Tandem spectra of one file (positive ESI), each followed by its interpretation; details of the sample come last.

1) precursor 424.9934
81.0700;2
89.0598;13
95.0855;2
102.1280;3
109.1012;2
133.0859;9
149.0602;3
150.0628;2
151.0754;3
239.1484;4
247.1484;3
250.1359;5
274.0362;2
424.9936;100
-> Fragments with one fitting formula: 151.0754 C9H11O2+, 133.0859 C6H13O3+, 109.1012 C8H13+, 102.1280 C6H16N+, 95.0855 C7H11+, 89.0598 C4H9O2+, 81.0700 C6H9+. Often a marker: 133.0859 (polyethylene glycol unit), 89.0598 (polyethylene glycol unit); isomers are possible. Formula: undetermined. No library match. Retention time: 11.1 min.

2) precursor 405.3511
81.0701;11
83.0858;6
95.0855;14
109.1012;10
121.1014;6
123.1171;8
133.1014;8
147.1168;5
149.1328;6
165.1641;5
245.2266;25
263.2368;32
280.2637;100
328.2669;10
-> Fragments with one fitting formula: 165.1641 C12H21+, 149.1328 C11H17+, 147.1168 C11H15+, 133.1014 C10H13+, 123.1171 C9H15+, 121.1014 C9H13+, 109.1012 C8H13+, 95.0855 C7H11+, 83.0858 C6H11+, 81.0701 C6H9+. Formula: undetermined. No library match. Retention time: 11.1 min.

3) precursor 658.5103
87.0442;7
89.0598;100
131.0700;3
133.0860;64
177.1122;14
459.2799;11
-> Ion C33H72NO11+, likely [M+NH4]+ of C33H68O11; structure open. Class: Organooxygen compounds. Retention time: 11.1 min.
Candidates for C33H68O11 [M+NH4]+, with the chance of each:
C13-Alcohol-10-ethoxylate, CCCCCCCCCCCCCOCCOCCOCCOCCOCCOCCOCCOCCOCCOCCO: 23%
CCCCCCCCCCCC(C)OCCOCCOCCOCCOCCOCCOCCOCCOCCOCCO: 20%
CC(C)CCCCCCCCCCOCCOCCOCCOCCOCCOCCOCCOCCOCCOCCO: 5%
something else: 52%
Annotated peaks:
87.0442 = C4H7O2+
89.0598 = C4H9O2+
133.0860 = C6H13O3+
177.1122 = C8H17O4+
459.2799 = C20H43O11+

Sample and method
Source given for the study: environmental samples
MS platform: Q Exactive
Study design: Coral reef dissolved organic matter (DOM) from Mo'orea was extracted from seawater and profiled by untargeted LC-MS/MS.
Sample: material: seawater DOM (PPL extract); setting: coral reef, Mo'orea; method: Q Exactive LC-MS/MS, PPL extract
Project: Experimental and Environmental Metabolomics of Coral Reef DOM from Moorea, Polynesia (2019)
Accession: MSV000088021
